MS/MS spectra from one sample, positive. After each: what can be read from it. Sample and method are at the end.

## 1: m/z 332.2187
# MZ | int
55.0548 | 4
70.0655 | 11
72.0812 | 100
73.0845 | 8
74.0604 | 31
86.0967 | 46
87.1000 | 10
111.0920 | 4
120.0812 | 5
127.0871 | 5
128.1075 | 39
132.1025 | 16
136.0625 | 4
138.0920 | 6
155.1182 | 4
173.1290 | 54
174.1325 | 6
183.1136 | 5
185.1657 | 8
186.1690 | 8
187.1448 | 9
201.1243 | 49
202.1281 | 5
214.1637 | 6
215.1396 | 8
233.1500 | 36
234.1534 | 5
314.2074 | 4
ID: C15H30N3O5+; most likely C15H29N3O5 as [M+H]+. No structure assigned. (p = 0.96). Elutes at 2.0 min.
Peak formulas, by exact mass: 314.2074 C15H28N3O4+ loss of H2O; 233.1500 C10H21N2O4+ loss of C5H9NO; 215.1396 C10H19N2O3+; 201.1243 C9H17N2O3+; 187.1448 C9H19N2O2+; 185.1657 C10H21N2O+; 183.1136 C9H15N2O2+; 173.1290 C8H17N2O2+; 155.1182 C8H15N2O+; 138.0920 C8H12NO+; 132.1025 C6H14NO2+; 128.1075 C7H14NO+; 127.0871 C6H11N2O+; 120.0812 C8H10N+; 111.0920 C6H11N2+; 86.0967 C5H12N+; 74.0604 C3H8NO+; 72.0812 C4H10N+; 70.0655 C4H8N+; 55.0548 C4H7+
Possible structures for C15H29N3O5 [M+H]+ (probability): Leu-Thr-Val, CC(C)CC(N)C(=O)NC(C(=O)NC(C(=O)O)C(C)C)C(C)O: 0.07; Val-Thr-Leu, CC(C)CC(NC(=O)C(NC(=O)C(N)C(C)C)C(C)O)C(=O)O: 0.07; not listed: 0.86

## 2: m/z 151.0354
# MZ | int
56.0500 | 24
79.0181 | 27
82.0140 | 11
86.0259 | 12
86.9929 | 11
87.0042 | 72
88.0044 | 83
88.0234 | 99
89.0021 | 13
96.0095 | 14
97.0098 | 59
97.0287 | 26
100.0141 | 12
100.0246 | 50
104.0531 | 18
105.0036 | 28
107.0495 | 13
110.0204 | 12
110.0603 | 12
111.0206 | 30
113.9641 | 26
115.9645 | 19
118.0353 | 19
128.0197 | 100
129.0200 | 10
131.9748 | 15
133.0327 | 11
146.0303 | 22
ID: Low-mass fragments fit 97.0287 C5H5O2+. Elutes at 2.0 min.

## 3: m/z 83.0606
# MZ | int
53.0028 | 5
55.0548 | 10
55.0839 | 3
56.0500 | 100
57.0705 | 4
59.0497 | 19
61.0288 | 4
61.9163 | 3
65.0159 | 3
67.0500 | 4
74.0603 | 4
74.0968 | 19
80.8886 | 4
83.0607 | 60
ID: Tentatively Fomepizole, Cc1cn[nH]c1 (C4H6N2, [M+H]+). (p = 0.62). Elutes at 2.1 min.
Peak formulas, by exact mass: 83.0607 precursor; 56.0500 C3H6N+ loss of HCN
Possible structures for C4H6N2 [M+H]+ (probability): Fomepizole, Cc1cn[nH]c1: 0.62; 4-methylimidazole, Cc1cnc[nH]1: 0.06; not listed: 0.32

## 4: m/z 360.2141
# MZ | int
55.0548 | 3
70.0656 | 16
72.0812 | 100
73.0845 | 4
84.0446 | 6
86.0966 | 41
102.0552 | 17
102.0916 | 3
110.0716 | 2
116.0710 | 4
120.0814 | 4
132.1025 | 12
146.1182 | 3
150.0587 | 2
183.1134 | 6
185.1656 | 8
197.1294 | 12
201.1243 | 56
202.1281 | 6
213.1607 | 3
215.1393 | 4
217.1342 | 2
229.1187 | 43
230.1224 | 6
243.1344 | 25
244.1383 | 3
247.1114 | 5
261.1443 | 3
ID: C16H30N3O6+; most likely C16H29N3O6 as [M+H]+. No structure assigned. (p = 0.99). Elutes at 2.0 min.
Peak formulas, by exact mass: 243.1344 C11H19N2O4+; 229.1187 C10H17N2O4+; 201.1243 C9H17N2O3+; 197.1294 C10H17N2O2+; 185.1656 C10H21N2O+; 183.1134 C9H15N2O2+; 132.1025 C6H14NO2+; 102.0552 C4H8NO2+; 86.0966 C5H12N+; 84.0446 C4H6NO+; 72.0812 C4H10N+; 70.0656 C4H8N+
Possible structures for C16H29N3O6 [M+H]+ (probability): Val-Glu-Ile, CCC(C)C(NC(=O)C(CCC(=O)O)NC(=O)C(N)C(C)C)C(=O)O: 0.07; Glu-Val-Ile, CCC(C)C(NC(=O)C(NC(=O)C(N)CCC(=O)O)C(C)C)C(=O)O: 0.03; not listed: 0.90

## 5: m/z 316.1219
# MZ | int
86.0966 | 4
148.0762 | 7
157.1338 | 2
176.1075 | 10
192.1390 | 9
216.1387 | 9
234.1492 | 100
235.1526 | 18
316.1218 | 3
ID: Best ion formula, uncertain: C14H22NO5S+. (p = 0.58). Elutes at 2.1 min.
Peak formulas, by exact mass: 316.1218 precursor; 234.1492 C14H20NO2+ loss of H2O3S; 216.1387 C14H18NO+ loss of H4O4S; 192.1390 C12H18NO+; 176.1075 C11H14NO+; 148.0762 C9H10NO+

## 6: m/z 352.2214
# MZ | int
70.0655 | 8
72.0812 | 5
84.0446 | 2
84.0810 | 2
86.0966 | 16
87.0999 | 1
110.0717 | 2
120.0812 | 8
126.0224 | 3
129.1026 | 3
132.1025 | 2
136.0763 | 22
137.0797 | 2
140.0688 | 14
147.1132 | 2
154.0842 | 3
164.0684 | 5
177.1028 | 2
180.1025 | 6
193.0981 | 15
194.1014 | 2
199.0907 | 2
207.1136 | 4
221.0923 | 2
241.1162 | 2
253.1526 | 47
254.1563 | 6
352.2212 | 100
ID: C16H31N3NaO4+; most likely C16H31N3O4 as [M+Na]+. No structure assigned. (p = 0.85). Elutes at 2.0 min.
Peak formulas, by exact mass: 352.2212 precursor; 253.1526 C11H22N2NaO3+ loss of C5H9NO; 193.0981 C10H13N2O2+; 180.1025 C10H14NO2+; 164.0684 C7H11NNaO2+; 154.0842 C6H13NNaO2+; 140.0688 C5H11NNaO2+; 136.0763 C8H10NO+; 129.1026 C6H13N2O+; 120.0812 C8H10N+; 110.0717 C5H8N3+; 86.0966 C5H12N+; 84.0810 C5H10N+; 84.0446 C4H6NO+; 72.0812 C4H10N+; 70.0655 C4H8N+

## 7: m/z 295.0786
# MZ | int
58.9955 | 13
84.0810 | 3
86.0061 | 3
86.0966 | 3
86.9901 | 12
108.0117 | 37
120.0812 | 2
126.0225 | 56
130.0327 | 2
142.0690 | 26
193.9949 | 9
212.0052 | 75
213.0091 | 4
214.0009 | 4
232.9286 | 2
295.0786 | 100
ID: C10H19N2O4S2+; most likely C10H18N2O4S2 as [M+H]+. No structure assigned. Class: Carboxylic acids and derivatives. (p = 0.81). Elutes at 2.0 min.
Peak formulas, by exact mass: 295.0786 precursor; 212.0052 C5H10NO4S2+ loss of C5H9N; 193.9949 C5H8NO3S2+; 142.0690 C7H12NS+; 126.0225 C2H8NO3S+; 108.0117 C2H6NO2S+; 86.9901 C3H3OS+; 86.0061 C3H4NS+; 84.0810 C5H10N+; 58.9955 C2H3S+
Possible structures for C10H18N2O4S2 [M+H]+ (probability): CCC(C)C1=NC(C(=O)NCCS(=O)(=O)O)CS1: 0.48; not listed: 0.52

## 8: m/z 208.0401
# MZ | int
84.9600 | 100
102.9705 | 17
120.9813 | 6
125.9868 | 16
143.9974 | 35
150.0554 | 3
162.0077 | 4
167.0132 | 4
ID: Probably not a sample metabolite as such: calcium adduct ion, CaC7H10N3O2+. (p = 0.80). Elutes at 2.1 min.

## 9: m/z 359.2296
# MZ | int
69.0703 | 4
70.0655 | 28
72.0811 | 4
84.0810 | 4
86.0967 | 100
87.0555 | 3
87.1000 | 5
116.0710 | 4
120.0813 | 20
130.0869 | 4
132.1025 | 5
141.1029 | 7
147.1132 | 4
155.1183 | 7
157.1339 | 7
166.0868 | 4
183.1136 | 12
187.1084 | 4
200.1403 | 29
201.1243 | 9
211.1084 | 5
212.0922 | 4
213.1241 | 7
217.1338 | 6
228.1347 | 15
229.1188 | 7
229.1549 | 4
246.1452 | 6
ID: Tentatively Asn-Leu-Ile, CCC(C)C(NC(=O)C(CC(C)C)NC(=O)C(N)CC(N)=O)C(=O)O or a related isomer (C16H30N4O5, [M+H]+). Class: Polypeptides. (p = 0.52). Elutes at 2.2 min.
Peak formulas, by exact mass: 246.1452 C10H20N3O4+; 229.1549 C11H21N2O3+; 229.1188 C10H17N2O4+; 228.1347 C10H18N3O3+; 217.1338 C13H17N2O+; 213.1241 C10H17N2O3+; 211.1084 C10H15N2O3+; 201.1243 C9H17N2O3+; 200.1403 C9H18N3O2+; 187.1084 C8H15N2O3+; 183.1136 C9H15N2O2+; 166.0868 C9H12NO2+; 157.1339 C8H17N2O+; 155.1183 C8H15N2O+; 141.1029 C7H13N2O+; 132.1025 C6H14NO2+; 130.0869 C6H12NO2+; 120.0813 C8H10N+; 116.0710 C5H10NO2+; 86.0967 C5H12N+; 72.0811 C4H10N+; 70.0655 C4H8N+

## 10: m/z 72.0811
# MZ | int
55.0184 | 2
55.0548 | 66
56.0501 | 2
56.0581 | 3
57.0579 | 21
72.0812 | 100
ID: Best ion formula, uncertain: C4H10N+. (p = 0.87). Elutes at 2.1 min.
Peak formulas, by exact mass: 72.0812 precursor; 55.0548 C4H7+ loss of NH3

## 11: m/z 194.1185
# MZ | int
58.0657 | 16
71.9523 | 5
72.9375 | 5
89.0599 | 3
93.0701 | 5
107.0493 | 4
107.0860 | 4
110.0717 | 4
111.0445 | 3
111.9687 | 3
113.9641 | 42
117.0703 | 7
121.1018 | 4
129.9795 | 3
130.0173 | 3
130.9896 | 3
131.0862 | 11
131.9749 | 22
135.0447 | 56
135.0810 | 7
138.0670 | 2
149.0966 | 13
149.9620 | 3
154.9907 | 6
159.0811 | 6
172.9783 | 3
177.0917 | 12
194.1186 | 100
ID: Tentatively (4-carboxyphenyl)methyl-trimethylazanium, C[N+](C)(C)Cc1ccc(C(=O)O)cc1 (C11H16NO2, [M]+). (p = 0.56). Elutes at 2.1 min.
Peak formulas, by exact mass: 194.1186 precursor; 177.0917 C11H13O2+ loss of NH3; 159.0811 C11H11O+ loss of H2O + NH3; 149.0966 C10H13O+ loss of CH3NO; 135.0810 C9H11O+ loss of C2H5NO; 135.0447 C8H7O2+ loss of C3H9N; 131.0862 C10H11+ loss of CH5NO2; 121.1018 C9H13+ loss of C2H3NO2; 117.0703 C9H9+ loss of C2H7NO2; 111.0445 C6H7O2+ loss of C5H9N; 107.0860 C8H11+ loss of C3H5NO2; 107.0493 C7H7O+ loss of C4H9NO; 93.0701 C7H9+; 58.0657 C3H8N+
Possible structures for C11H16NO2 [M]+ (probability): (4-carboxyphenyl)methyl-trimethylazanium, C[N+](C)(C)Cc1ccc(C(=O)O)cc1: 0.56; not listed: 0.44

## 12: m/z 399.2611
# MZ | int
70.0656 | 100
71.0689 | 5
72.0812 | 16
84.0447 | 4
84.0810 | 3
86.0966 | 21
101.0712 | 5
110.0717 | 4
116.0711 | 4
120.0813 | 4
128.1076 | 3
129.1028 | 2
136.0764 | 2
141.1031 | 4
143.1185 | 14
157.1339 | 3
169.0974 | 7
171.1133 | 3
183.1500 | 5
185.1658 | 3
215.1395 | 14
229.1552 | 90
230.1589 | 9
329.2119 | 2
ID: Tentatively CCC(C)C(NC(=O)C1CCCN1C(=O)C(NC(=O)C(C)N)C(C)C)C(=O)O or a related isomer (C19H34N4O5, [M+H]+). Class: Polypeptides. (p = 0.52). Elutes at 2.1 min.
Peak formulas, by exact mass: 229.1552 C11H21N2O3+; 215.1395 C10H19N2O3+; 183.1500 C10H19N2O+; 169.0974 C8H13N2O2+; 143.1185 C7H15N2O+; 116.0711 C5H10NO2+; 101.0712 C4H9N2O+; 86.0966 C5H12N+; 72.0812 C4H10N+; 70.0656 C4H8N+
Possible structures for C19H34N4O5 [M+H]+ (probability): CCC(C)C(NC(=O)C1CCCN1C(=O)C(NC(=O)C(C)N)C(C)C)C(=O)O: 0.12; CCC(C)C(NC(=O)C1CCCN1C(=O)C(C)NC(=O)C(N)C(C)C)C(=O)O (in silico): 0.04; not listed: 0.84

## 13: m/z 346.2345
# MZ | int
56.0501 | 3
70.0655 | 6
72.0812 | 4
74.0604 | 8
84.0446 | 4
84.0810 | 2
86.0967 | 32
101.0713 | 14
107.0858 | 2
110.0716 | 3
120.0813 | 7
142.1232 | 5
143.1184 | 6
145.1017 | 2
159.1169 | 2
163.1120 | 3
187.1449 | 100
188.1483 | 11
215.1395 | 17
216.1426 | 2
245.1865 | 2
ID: Tentatively Thr-Leu-Ile, CCC(C)C(NC(=O)C(CC(C)C)NC(=O)C(N)C(C)O)C(=O)O or a related isomer (C16H31N3O5, [M+H]+). Class: Polypeptides. (p = 0.52). Elutes at 2.1 min.
Peak formulas, by exact mass: 215.1395 C10H19N2O3+; 187.1449 C9H19N2O2+; 143.1184 C7H15N2O+; 142.1232 C8H16NO+; 120.0813 C8H10N+; 101.0713 C4H9N2O+; 86.0967 C5H12N+; 74.0604 C3H8NO+; 70.0655 C4H8N+
Possible structures for C16H31N3O5 [M+H]+ (probability): Thr-Ile-Ile, CCC(C)C(NC(=O)C(NC(=O)C(N)C(C)O)C(C)CC)C(=O)O: 0.13; Thr-Ile-Leu, CCC(C)C(NC(=O)C(N)C(C)O)C(=O)NC(CC(C)C)C(=O)O: 0.07; Thr-Leu-Ile, CCC(C)C(NC(=O)C(CC(C)C)NC(=O)C(N)C(C)O)C(=O)O: 0.05; not listed: 0.75

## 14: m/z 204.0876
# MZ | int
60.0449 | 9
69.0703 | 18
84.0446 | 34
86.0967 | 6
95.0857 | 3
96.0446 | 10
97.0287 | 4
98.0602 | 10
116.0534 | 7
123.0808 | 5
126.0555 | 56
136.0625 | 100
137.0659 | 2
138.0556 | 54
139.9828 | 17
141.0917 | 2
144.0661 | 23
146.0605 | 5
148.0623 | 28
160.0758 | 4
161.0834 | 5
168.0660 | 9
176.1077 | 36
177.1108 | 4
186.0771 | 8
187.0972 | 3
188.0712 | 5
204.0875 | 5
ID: The ion is C8H14NO5+. (p = 0.97). Elutes at 2.0 min.
Peak formulas, by exact mass: 204.0875 precursor; 186.0771 C8H12NO4+ loss of H2O; 168.0660 C8H10NO3+ loss of 2 H2O; 144.0661 C6H10NO3+ loss of C2H4O2; 138.0556 C7H8NO2+ loss of CH6O3; 126.0555 C6H8NO2+ loss of C2H6O3; 98.0602 C5H8NO+; 97.0287 C5H5O2+; 96.0446 C5H6NO+; 86.0967 C5H12N+; 84.0446 C4H6NO+; 69.0703 C5H9+; 60.0449 C2H6NO+

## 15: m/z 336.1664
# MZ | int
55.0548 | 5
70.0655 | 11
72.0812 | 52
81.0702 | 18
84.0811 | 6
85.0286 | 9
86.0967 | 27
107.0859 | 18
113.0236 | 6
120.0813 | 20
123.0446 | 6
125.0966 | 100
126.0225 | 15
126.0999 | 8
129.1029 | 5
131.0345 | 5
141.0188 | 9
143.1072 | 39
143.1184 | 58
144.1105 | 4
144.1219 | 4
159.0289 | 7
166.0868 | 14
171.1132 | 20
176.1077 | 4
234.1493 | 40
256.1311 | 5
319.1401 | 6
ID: Best ion formula, uncertain: C14H26NO8+. (p = 0.64). Elutes at 2.1 min.
Peak formulas, by exact mass: 319.1401 C14H23O8+ loss of NH3; 176.1077 C11H14NO+; 166.0868 C9H12NO2+; 159.0289 C6H7O5+; 143.1072 C8H15O2+; 141.0188 C6H5O4+; 131.0345 C5H7O4+; 125.0966 C8H13O+; 123.0446 C7H7O2+; 113.0236 C5H5O3+; 107.0859 C8H11+; 85.0286 C4H5O2+; 81.0702 C6H9+; 55.0548 C4H7+

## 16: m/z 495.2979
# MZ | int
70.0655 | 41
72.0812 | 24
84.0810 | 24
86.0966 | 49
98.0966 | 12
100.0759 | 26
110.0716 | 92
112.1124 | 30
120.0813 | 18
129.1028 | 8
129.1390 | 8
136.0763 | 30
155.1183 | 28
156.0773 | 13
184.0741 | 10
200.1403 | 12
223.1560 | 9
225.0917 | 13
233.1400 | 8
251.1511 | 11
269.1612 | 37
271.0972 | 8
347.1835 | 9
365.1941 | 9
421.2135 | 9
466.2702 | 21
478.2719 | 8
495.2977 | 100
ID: C28H39N4O4+; most likely C28H38N4O4 as [M+H]+. No structure assigned. A better scan would help confirm this. (p = 0.72). Elutes at 2.1 min.
Peak formulas, by exact mass: 495.2977 precursor; 478.2719 C28H36N3O4+ loss of NH3; 466.2702 C27H36N3O4+ loss of CH3N; 421.2135 C25H29N2O4+ loss of C3H10N2; 271.0972 C16H15O4+; 269.1612 C12H21N4O3+; 251.1511 C12H19N4O2+; 233.1400 C12H17N4O+; 225.0917 C15H13O2+; 223.1560 C11H19N4O+; 200.1403 C9H18N3O2+; 156.0773 C6H10N3O2+; 155.1183 C8H15N2O+; 136.0763 C8H10NO+; 129.1390 C7H17N2+; 129.1028 C6H13N2O+; 120.0813 C8H10N+; 112.1124 C7H14N+; 110.0716 C5H8N3+; 100.0759 C5H10NO+; 98.0966 C6H12N+; 86.0966 C5H12N+; 84.0810 C5H10N+; 72.0812 C4H10N+; 70.0655 C4H8N+
Possible structures for C28H38N4O4 [M+H]+ (probability): O=C1CC2NCCCNCCCCN(CCCN1)C(=O)CCc1ccc(O)c(c1)Oc1ccc2cc1 (in silico): 0.12; not listed: 0.88

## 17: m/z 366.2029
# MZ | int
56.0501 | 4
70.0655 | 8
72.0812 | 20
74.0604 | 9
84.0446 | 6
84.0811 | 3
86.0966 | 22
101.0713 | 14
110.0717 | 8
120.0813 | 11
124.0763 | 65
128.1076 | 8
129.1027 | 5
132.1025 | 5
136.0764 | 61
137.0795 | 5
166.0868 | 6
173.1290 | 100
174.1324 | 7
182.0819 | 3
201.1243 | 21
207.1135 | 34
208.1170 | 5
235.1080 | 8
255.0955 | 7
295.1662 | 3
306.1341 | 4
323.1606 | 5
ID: Tentatively Thr-Val-Phe, CC(C)C(NC(=O)C(N)C(C)O)C(=O)NC(Cc1ccccc1)C(=O)O or a related isomer (C18H27N3O5, [M+H]+). Class: Polypeptides. (p = 0.58). Elutes at 2.0 min.
Peak formulas, by exact mass: 323.1606 C16H23N2O5+ loss of C2H5N; 235.1080 C12H15N2O3+; 207.1135 C11H15N2O2+; 201.1243 C9H17N2O3+; 173.1290 C8H17N2O2+; 166.0868 C9H12NO2+; 136.0764 C8H10NO+; 132.1025 C6H14NO2+; 129.1027 C6H13N2O+; 128.1076 C7H14NO+; 124.0763 C7H10NO+; 120.0813 C8H10N+; 110.0717 C5H8N3+; 101.0713 C4H9N2O+; 86.0966 C5H12N+; 84.0446 C4H6NO+; 74.0604 C3H8NO+; 72.0812 C4H10N+; 70.0655 C4H8N+
Possible structures for C18H27N3O5 [M+H]+ (probability): Thr-Val-Phe, CC(C)C(NC(=O)C(N)C(C)O)C(=O)NC(Cc1ccccc1)C(=O)O: 0.58; Val-Thr-Phe, CC(C)C(N)C(=O)NC(C(=O)NC(Cc1ccccc1)C(=O)O)C(C)O: 0.03; not listed: 0.39

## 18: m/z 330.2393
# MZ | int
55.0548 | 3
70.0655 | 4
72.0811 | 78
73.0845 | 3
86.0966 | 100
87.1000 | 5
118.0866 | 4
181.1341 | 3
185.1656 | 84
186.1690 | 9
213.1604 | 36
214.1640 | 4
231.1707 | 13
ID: C16H32N3O4+; most likely C16H31N3O4 as [M+H]+. No structure assigned. Class: Polypeptides. (p = 1.00). Elutes at 2.0 min.
Peak formulas, by exact mass: 231.1707 C11H23N2O3+ loss of C5H9NO; 213.1604 C11H21N2O2+; 185.1656 C10H21N2O+; 86.0966 C5H12N+; 72.0811 C4H10N+
Possible structures for C16H31N3O4 [M+H]+ (probability): Leu-Val-Val, CC(C)CC(N)C(=O)NC(C(=O)NC(C(=O)O)C(C)C)C(C)C: 0.11; Ile-Val-Val, CCC(C)C(N)C(=O)NC(C(=O)NC(C(=O)O)C(C)C)C(C)C: 0.05; Val-Ile-Val, CCC(C)C(NC(=O)C(N)C(C)C)C(=O)NC(C(=O)O)C(C)C: 0.05; Val-Leu-Val, CC(C)CC(NC(=O)C(N)C(C)C)C(=O)NC(C(=O)O)C(C)C: 0.03; not listed: 0.76

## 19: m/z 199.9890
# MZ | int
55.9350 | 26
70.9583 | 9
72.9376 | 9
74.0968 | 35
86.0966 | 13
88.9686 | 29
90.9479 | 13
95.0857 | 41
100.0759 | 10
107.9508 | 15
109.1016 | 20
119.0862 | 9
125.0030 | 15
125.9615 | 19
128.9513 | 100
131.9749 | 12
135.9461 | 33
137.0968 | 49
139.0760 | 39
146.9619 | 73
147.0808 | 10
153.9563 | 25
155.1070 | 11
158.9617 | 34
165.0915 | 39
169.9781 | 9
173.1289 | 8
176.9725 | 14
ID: Probably not a sample metabolite as such: iron adduct ion, FeC5H8N2O3+. (p = 0.94). Elutes at 2.2 min.

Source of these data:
Species: Mus musculus
Acquired on: Q Exactive
Material: feces
Dataset: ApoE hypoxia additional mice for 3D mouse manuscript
Keywords: bile acids, murine
